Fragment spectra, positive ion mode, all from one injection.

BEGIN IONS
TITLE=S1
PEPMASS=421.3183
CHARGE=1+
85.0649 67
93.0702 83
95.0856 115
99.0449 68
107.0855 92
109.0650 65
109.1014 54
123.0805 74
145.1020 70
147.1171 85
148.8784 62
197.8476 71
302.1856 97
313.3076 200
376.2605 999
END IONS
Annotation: Losses from the precursor: C2H7N to 376.2605. Small ions: 147.1171 C11H15+, 109.1014 C8H13+, 109.0650 C7H9O+, 107.0855 C8H11+, 95.0856 C7H11+, 93.0702 C7H9+, 85.0649 C5H9O+. Tentative formulas, best first: C23H41N4O3+, score 0.13. Observed at 4.6 min.

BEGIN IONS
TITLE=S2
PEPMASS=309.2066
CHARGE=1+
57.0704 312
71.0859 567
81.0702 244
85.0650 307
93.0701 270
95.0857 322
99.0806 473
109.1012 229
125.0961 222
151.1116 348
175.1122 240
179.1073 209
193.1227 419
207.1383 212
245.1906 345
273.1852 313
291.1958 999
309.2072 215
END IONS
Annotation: A weak lead: FA 18:4;O2, C18H28O4, [M+H]+. (p = 0.66). Observed at 4.9 min.
Peaks: 57.0704 C4H9+; 71.0859 C5H11+; 81.0702 C6H9+; 85.0650 C5H9O+; 93.0701 C7H9+; 95.0857 C7H11+; 99.0806 C6H11O+; 109.1012 C8H13+; 125.0961 C8H13O+; 151.1116 C10H15O+; 175.1122 C12H15O+; 179.1073 C11H15O2+; 193.1227 C12H17O2+; 207.1383 C13H19O2+; 245.1906 C17H25O+ (loss of CH2O2 + H2O); 273.1852 C18H25O2+ (loss of 2 H2O); 291.1958 C18H27O3+ (loss of H2O); 309.2072 precursor

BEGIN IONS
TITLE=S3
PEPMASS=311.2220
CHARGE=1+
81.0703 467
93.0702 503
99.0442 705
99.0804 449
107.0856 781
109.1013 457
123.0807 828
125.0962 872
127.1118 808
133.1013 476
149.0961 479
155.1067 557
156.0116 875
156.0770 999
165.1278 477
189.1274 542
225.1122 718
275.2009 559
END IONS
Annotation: Composition C18H31O4+; not identified further. (p = 1.00). Observed at 3.4 min.
Peaks: 81.0703 C6H9+; 93.0702 C7H9+; 99.0442 C5H7O2+; 99.0804 C6H11O+; 107.0856 C8H11+; 109.1013 C8H13+; 125.0962 C8H13O+; 127.1118 C8H15O+; 133.1013 C10H13+; 149.0961 C10H13O+; 155.1067 C9H15O2+; 165.1278 C11H17O+; 225.1122 C12H17O4+ (loss of C6H14); 275.2009 C18H27O2+ (loss of 2 H2O)

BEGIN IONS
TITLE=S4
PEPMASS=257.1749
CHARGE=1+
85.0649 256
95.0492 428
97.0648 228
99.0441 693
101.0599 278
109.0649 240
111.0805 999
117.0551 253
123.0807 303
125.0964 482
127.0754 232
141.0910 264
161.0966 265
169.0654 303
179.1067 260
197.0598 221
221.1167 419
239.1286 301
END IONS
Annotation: Tentative composition C14H25O4+. (p = 0.86). Observed at 2.4 min.
Peaks: 85.0649 C5H9O+; 95.0492 C6H7O+; 97.0648 C6H9O+; 99.0441 C5H7O2+; 101.0599 C5H9O2+; 109.0649 C7H9O+; 111.0805 C7H11O+; 117.0551 C5H9O3+; 125.0964 C8H13O+; 127.0754 C7H11O2+; 141.0910 C8H13O2+; 161.0966 C11H13O+ (loss of C3H12O3); 179.1067 C11H15O2+ (loss of C3H10O2)

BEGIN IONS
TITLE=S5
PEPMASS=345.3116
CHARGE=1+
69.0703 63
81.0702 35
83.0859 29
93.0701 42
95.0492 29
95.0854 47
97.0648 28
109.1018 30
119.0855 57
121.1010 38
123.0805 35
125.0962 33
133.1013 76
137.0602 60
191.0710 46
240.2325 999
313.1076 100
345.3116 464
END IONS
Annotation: C19H41N2O3+; most likely C19H40N2O3 as [M+H]+. No structure assigned. (p = 0.84). Observed at 4.2 min.
Structure candidates for C19H40N2O3 [M+H]+, most likely first: 0.16 N-[2-[bis(2-hydroxyethyl)amino]ethyl]tridecanamide, CCCCCCCCCCCCC(=O)NCCN(CCO)CCO; 0.07 N-[3-[bis(2-hydroxyethyl)amino]propyl]dodecanamide, CCCCCCCCCCCC(=O)NCCCN(CCO)CCO; 0.77 other
Peaks: 69.0703 C5H9+; 93.0701 C7H9+; 95.0854 C7H11+; 119.0855 C9H11+; 133.1013 C10H13+; 137.0602 C8H9O2+; 240.2325 C15H30NO+; 345.3116 precursor

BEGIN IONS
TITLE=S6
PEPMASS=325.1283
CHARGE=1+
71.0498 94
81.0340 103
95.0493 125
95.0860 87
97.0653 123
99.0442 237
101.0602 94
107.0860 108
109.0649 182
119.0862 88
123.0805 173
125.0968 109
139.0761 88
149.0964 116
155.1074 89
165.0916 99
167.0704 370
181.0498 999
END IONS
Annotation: Tentative composition C16H21O7+. (p = 0.77). Observed at 2.8 min.
Peaks: 71.0498 C4H7O+; 81.0340 C5H5O+; 95.0493 C6H7O+; 95.0860 C7H11+; 97.0653 C6H9O+; 99.0442 C5H7O2+; 101.0602 C5H9O2+; 107.0860 C8H11+; 109.0649 C7H9O+; 119.0862 C9H11+; 125.0968 C8H13O+; 139.0761 C8H11O2+; 149.0964 C10H13O+; 155.1074 C9H15O2+; 165.0916 C10H13O2+; 167.0704 C9H11O3+; 181.0498 C9H9O4+

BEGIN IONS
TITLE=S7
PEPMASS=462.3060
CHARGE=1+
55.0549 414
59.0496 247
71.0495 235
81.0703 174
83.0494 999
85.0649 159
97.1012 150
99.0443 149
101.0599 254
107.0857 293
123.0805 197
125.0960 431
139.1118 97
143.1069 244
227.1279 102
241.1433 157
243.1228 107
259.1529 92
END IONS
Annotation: Small ions: 143.1069 C8H15O2+, 139.1118 C9H15O+, 125.0960 C8H13O+, 107.0857 C8H11+, 101.0599 C5H9O2+, 99.0443 C5H7O2+, 97.1012 C7H13+, 85.0649 C5H9O+, 83.0494 C5H7O+, 81.0703 C6H9+, 71.0495 C4H7O+, 59.0496 C3H7O+. Observed at 4.0 min.

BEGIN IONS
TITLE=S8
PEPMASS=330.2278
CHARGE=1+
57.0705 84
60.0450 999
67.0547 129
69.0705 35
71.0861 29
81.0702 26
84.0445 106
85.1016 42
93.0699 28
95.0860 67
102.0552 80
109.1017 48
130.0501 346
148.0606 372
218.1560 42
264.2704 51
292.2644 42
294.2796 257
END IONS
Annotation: Tentatively glutamate dodecanoic acid, CCCCCCCCCCCC(=O)NC(CCC(=O)O)C(=O)O or a related isomer (C17H31NO5, [M+H]+). (p = 0.52). Observed at 4.7 min.
Structure candidates for C17H31NO5 [M+H]+, most likely first: 0.52 glutamate dodecanoic acid, CCCCCCCCCCCC(=O)NC(CCC(=O)O)C(=O)O; 0.09 2-[dodecanoyl(methyl)amino]butanedioic acid, CCCCCCCCCCCC(=O)N(C)C(CC(=O)O)C(=O)O; 0.03 CCCCCCCCCCCC(=O)CC(=O)NC(CO)C(=O)O (in silico); 0.36 other
Peaks: 57.0705 C4H9+; 60.0450 C2H6NO+; 67.0547 C5H7+; 84.0445 C4H6NO+; 85.1016 C6H13+; 95.0860 C7H11+; 102.0552 C4H8NO2+; 109.1017 C8H13+; 130.0501 C5H8NO3+; 148.0606 C5H10NO4+

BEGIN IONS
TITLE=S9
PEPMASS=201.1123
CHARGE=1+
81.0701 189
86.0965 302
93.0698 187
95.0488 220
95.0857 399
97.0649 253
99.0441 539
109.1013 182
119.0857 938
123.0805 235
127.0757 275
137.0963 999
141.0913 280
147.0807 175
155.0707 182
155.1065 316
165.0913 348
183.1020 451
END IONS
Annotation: Losses from the precursor: H2O to 183.1020, 2 H2O to 165.0913, CH2O2 to 155.1065, CH2O2 + H2O to 137.0963. Small ions: 155.1065 C9H15O2+, 155.0707 C8H11O3+, 141.0913 C8H13O2+, 137.0963 C9H13O+, 127.0757 C7H11O2+, 109.1013 C8H13+, 99.0441 C5H7O2+, 97.0649 C6H9O+, 95.0857 C7H11+, 95.0488 C6H7O+, 93.0698 C7H9+, 81.0701 C6H9+. Observed at 2.3 min.

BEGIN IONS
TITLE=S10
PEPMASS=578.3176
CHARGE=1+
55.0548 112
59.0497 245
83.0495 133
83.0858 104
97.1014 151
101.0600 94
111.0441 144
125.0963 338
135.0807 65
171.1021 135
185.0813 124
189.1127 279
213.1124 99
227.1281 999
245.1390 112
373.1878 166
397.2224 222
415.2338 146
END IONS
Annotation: Tentative composition C27H48NO12+. Observed at 4.3 min.
Peaks: 55.0548 C4H7+; 59.0497 C3H7O+; 83.0495 C5H7O+; 83.0858 C6H11+; 97.1014 C7H13+; 101.0600 C5H9O2+; 111.0441 C6H7O2+; 125.0963 C8H13O+; 135.0807 C9H11O+; 171.1021 C9H15O3+; 185.0813 C9H13O4+; 189.1127 C9H17O4+; 213.1124 C11H17O4+; 227.1281 C12H19O4+; 245.1390 C12H21O5+; 397.2224 C21H33O7+; 415.2338 C21H35O8+

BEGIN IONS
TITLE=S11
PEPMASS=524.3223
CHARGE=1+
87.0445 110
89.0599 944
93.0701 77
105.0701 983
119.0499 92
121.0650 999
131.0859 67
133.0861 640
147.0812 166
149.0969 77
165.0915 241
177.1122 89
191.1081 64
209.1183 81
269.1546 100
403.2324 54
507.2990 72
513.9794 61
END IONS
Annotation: Tentative composition C28H46NO8+. (p = 0.57). Observed at 4.7 min.
Peaks: 87.0445 C4H7O2+; 93.0701 C7H9+; 105.0701 C8H9+; 119.0499 C8H7O+; 121.0650 C8H9O+; 131.0859 C10H11+; 147.0812 C10H11O+; 149.0969 C10H13O+; 165.0915 C10H13O2+; 209.1183 C12H17O3+; 269.1546 C18H21O2+; 403.2324 C20H35O8+

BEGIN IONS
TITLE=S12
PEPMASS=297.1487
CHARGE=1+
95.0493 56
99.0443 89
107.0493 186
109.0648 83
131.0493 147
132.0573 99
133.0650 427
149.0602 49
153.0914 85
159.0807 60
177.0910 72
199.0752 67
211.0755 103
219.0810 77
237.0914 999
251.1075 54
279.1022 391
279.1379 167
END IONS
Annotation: C19H21O3+; most likely C19H20O3 as [M+H]+. No structure assigned. (p = 0.76). Observed at 2.8 min.
Structure candidates for C19H20O3 [M+H]+, most likely first: 0.08 Acerogenin L, O=C1CCCCc2ccc(cc2)Oc2cc(ccc2O)CC1; 0.04 Oc1ccc2cc1Oc1ccc(cc1)CCC(O)CCC=C2 (in silico); 0.88 other
Peaks: 95.0493 C6H7O+; 99.0443 C5H7O2+; 107.0493 C7H7O+; 109.0648 C7H9O+; 131.0493 C9H7O+; 133.0650 C9H9O+; 149.0602 C9H9O2+; 153.0914 C9H13O2+; 159.0807 C11H11O+; 177.0910 C11H13O2+; 199.0752 C13H11O2+ (loss of C6H10O); 211.0755 C14H11O2+ (loss of C5H10O); 219.0810 C16H11O+ (loss of C3H10O2); 237.0914 C16H13O2+ (loss of C3H8O); 251.1075 C17H15O2+ (loss of C2H6O); 279.1379 C19H19O2+ (loss of H2O)

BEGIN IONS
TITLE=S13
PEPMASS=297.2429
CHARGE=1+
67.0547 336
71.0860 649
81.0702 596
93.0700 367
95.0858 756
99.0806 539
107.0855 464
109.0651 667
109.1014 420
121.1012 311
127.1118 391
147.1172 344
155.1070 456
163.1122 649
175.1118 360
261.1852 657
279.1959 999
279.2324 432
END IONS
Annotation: Composition C18H33O3+; not identified further. (p = 1.00). Observed at 4.6 min.
Peaks: 67.0547 C5H7+; 71.0860 C5H11+; 81.0702 C6H9+; 93.0700 C7H9+; 95.0858 C7H11+; 99.0806 C6H11O+; 107.0855 C8H11+; 109.0651 C7H9O+; 109.1014 C8H13+; 121.1012 C9H13+; 127.1118 C8H15O+; 147.1172 C11H15+; 155.1070 C9H15O2+; 163.1122 C11H15O+; 279.2324 C18H31O2+ (loss of H2O)

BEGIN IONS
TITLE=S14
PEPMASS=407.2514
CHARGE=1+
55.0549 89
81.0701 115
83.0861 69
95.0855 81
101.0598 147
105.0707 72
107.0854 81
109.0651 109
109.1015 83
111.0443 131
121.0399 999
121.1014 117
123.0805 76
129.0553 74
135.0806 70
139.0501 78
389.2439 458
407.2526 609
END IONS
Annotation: Small ions: 139.0501 C6H7N2O2+, 135.0806 C9H11O+, 129.0553 C6H9O3+, 121.1014 C9H13+, 111.0443 C6H7O2+, 109.1015 C8H13+, 109.0651 C7H9O+, 107.0854 C8H11+, 101.0598 C5H9O2+, 95.0855 C7H11+, 83.0861 C6H11+, 81.0701 C6H9+. Observed at 4.5 min.

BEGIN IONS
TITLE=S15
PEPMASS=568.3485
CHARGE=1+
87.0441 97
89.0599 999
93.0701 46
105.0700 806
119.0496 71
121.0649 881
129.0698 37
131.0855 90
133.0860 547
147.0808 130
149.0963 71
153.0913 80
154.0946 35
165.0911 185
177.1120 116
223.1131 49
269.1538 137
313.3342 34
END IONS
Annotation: C30H50NO9+; most likely C30H46O9 as [M+NH4]+. No structure assigned. (p = 0.88). Observed at 4.7 min.
Structure candidates for C30H46O9 [M+NH4]+, most likely first: 0.10 CC(c1ccccc1)c1ccc(OCCOCCOCCOCCOCCOCCOCCOCCO)cc1 (in silico); 0.90 other
Peaks: 87.0441 C4H7O2+; 89.0599 C4H9O2+; 93.0701 C7H9+; 105.0700 C8H9+; 119.0496 C8H7O+; 121.0649 C8H9O+; 131.0855 C10H11+; 133.0860 C6H13O3+; 147.0808 C10H11O+; 149.0963 C10H13O+; 153.0913 C9H13O2+; 165.0911 C10H13O2+; 177.1120 C8H17O4+; 223.1131 C16H15O+; 269.1538 C18H21O2+

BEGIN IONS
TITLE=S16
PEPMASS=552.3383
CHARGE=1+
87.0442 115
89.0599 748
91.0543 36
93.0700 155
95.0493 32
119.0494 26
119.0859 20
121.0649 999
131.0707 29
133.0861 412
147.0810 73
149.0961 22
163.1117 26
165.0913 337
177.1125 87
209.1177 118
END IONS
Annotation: Likely OCCOCCOCCOCCOCCOCCOCCOCCOCCOCCOc1ccccc1 (C26H46O11, [M+NH4]+). Likely class: Phenol ethers. (p = 0.74). Observed at 3.6 min.
Structure candidates for C26H46O11 [M+NH4]+, most likely first: 0.74 OCCOCCOCCOCCOCCOCCOCCOCCOCCOCCOc1ccccc1; 0.26 other
Peaks: 87.0442 C4H7O2+; 89.0599 C4H9O2+; 93.0700 C7H9+; 121.0649 C8H9O+; 133.0861 C6H13O3+; 147.0810 C10H11O+; 165.0913 C10H13O2+; 177.1125 C8H17O4+; 209.1177 C12H17O3+

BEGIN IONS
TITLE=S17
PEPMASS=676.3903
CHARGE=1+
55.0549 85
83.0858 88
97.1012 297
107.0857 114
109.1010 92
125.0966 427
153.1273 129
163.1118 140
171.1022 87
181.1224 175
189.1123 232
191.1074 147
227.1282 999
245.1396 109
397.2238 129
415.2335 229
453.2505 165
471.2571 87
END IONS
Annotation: Small ions: 171.1022 C9H15O3+, 163.1118 C11H15O+, 153.1273 C10H17O+, 125.0966 C8H13O+, 109.1010 C8H13+, 107.0857 C8H11+, 97.1012 C7H13+, 83.0858 C6H11+. Observed at 4.8 min.

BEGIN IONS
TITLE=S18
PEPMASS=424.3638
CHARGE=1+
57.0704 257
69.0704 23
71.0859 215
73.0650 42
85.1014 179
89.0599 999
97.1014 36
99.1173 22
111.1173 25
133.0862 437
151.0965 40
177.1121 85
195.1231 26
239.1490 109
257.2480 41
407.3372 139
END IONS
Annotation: Tentatively Laureth-5, CCCCCCCCCCCCOCCOCCOCCOCCOCCO or a related isomer (C22H46O6, [M+NH4]+). Likely class: Organooxygen compounds. (p = 0.69). Observed at 5.2 min.
Structure candidates for C22H46O6 [M+NH4]+, most likely first: 0.69 Laureth-5, CCCCCCCCCCCCOCCOCCOCCOCCOCCO; 0.07 CCCCCC(C)CCCCCOCCOCCOCCOCCOCCO; 0.06 CCCCCCCCC(C)CCOCCOCCOCCOCCOCCO; 0.03 CCCCCCC(C)CCCCOCCOCCOCCOCCOCCO; 0.15 other
Peaks: 57.0704 C4H9+; 71.0859 C5H11+; 73.0650 C4H9O+; 85.1014 C6H13+; 151.0965 C6H15O4+; 239.1490 C10H23O6+; 407.3372 C22H47O6+ (loss of NH3)

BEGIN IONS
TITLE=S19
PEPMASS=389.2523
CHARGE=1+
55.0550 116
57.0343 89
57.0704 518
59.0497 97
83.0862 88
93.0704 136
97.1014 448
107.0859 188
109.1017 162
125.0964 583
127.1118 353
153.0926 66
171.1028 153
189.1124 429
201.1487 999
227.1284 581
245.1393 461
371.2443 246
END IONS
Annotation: Tentative composition C20H37O7+. Observed at 4.9 min.
Peaks: 55.0550 C4H7+; 57.0343 C3H5O+; 57.0704 C4H9+; 59.0497 C3H7O+; 83.0862 C6H11+; 93.0704 C7H9+; 97.1014 C7H13+; 107.0859 C8H11+; 109.1017 C8H13+; 125.0964 C8H13O+; 127.1118 C8H15O+; 171.1028 C9H15O3+; 189.1124 C9H17O4+; 201.1487 C11H21O3+; 227.1284 C12H19O4+; 245.1393 C12H21O5+; 371.2443 C20H35O6+ (loss of H2O)

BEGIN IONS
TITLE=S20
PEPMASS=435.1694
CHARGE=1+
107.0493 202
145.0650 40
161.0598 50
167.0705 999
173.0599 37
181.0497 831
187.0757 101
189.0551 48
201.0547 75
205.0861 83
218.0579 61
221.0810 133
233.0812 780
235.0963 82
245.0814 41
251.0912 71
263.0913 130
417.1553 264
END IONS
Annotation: Small ions: 167.0705 C9H11O3+, 107.0493 C7H7O+. Observed at 2.7 min.

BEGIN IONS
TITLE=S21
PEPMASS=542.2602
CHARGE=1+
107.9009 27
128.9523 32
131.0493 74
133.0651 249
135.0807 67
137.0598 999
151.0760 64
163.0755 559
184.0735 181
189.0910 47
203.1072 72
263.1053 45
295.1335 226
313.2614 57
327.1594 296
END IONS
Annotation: Tentatively Secoisolariciresinol monoglucoside, COc1cc(CC(CO)C(COC2OC(CO)C(O)C(O)C2O)Cc2ccc(O)c(OC)c2)ccc1O or a related isomer (C26H36O11, [M+NH4]+). Likely class: Lignan glycosides. (p = 0.53). Observed at 2.9 min.
Structure candidates for C26H36O11 [M+NH4]+, most likely first: 0.53 Secoisolariciresinol monoglucoside, COc1cc(CC(CO)C(COC2OC(CO)C(O)C(O)C2O)Cc2ccc(O)c(OC)c2)ccc1O; 0.10 COc1cc(CC(CO)C(CO)Cc2ccc(OC3OC(CO)C(O)C(O)C3O)c(OC)c2)ccc1O; 0.37 other
Peaks: 131.0493 C9H7O+; 133.0651 C9H9O+; 135.0807 C9H11O+; 137.0598 C8H9O2+; 151.0760 C9H11O2+; 163.0755 C10H11O2+; 184.0735 C9H12O4+•; 189.0910 C12H13O2+; 203.1072 C13H15O2+; 295.1335 C19H19O3+

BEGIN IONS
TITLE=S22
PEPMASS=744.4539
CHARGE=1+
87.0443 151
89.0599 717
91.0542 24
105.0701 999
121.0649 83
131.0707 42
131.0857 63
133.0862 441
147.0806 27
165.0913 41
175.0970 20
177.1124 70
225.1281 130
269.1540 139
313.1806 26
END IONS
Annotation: C38H66NO13+; most likely C38H62O13 as [M+NH4]+. No structure assigned. (p = 0.87). Observed at 4.7 min.
Peaks: 87.0443 C4H7O2+; 89.0599 C4H9O2+; 105.0701 C8H9+; 121.0649 C8H9O+; 131.0707 C6H11O3+; 131.0857 C10H11+; 133.0862 C6H13O3+; 165.0913 C10H13O2+; 177.1124 C8H17O4+; 225.1281 C16H17O+; 269.1540 C18H21O2+

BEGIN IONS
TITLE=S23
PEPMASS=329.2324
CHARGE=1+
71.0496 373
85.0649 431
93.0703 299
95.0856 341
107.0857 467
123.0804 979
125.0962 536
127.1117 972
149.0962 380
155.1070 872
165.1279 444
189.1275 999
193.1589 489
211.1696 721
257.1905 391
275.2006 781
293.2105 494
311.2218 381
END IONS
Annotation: Composition C18H33O5+; not identified further. (p = 0.99). Observed at 3.4 min.
Peaks: 71.0496 C4H7O+; 85.0649 C5H9O+; 93.0703 C7H9+; 95.0856 C7H11+; 107.0857 C8H11+; 125.0962 C8H13O+; 127.1117 C8H15O+; 149.0962 C10H13O+; 155.1070 C9H15O2+; 165.1279 C11H17O+; 193.1589 C13H21O+; 211.1696 C13H23O2+; 257.1905 C18H25O+ (loss of H8O4); 275.2006 C18H27O2+ (loss of 3 H2O); 311.2218 C18H31O4+ (loss of H2O)

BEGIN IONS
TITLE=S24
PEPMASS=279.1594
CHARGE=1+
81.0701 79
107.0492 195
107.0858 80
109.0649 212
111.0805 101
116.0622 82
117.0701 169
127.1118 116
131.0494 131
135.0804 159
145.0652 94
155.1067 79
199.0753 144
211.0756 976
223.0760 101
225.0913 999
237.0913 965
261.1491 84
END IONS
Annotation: C16H23O4+; most likely C16H22O4 as [M+H]+. No structure assigned. Much of the strong signal is not assigned to this ion. Observed at 3.2 min.

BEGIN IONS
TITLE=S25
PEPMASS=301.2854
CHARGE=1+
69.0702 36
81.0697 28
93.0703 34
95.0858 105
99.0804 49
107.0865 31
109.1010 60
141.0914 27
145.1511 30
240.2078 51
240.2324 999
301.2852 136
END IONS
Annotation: [M+H]+ of C17H36N2O2; probably lauramidopropyl dimethylamine oxide, CCCCCCCCCCCC(=O)NCCC[N+](C)(C)[O-] or a near isomer. (p = 0.72). Observed at 4.4 min.
Structure candidates for C17H36N2O2 [M+H]+, most likely first: 0.72 lauramidopropyl dimethylamine oxide, CCCCCCCCCCCC(=O)NCCC[N+](C)(C)[O-]; 0.28 other
Peaks: 95.0858 C7H11+; 99.0804 C6H11O+; 109.1010 C8H13+; 240.2324 C15H30NO+ (loss of C2H7NO); 301.2852 precursor

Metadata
Organism or sample type: Homo sapiens
Instrument: Q Exactive
Material: skin swab
Dataset: Pharm vs Control Skin study
Repository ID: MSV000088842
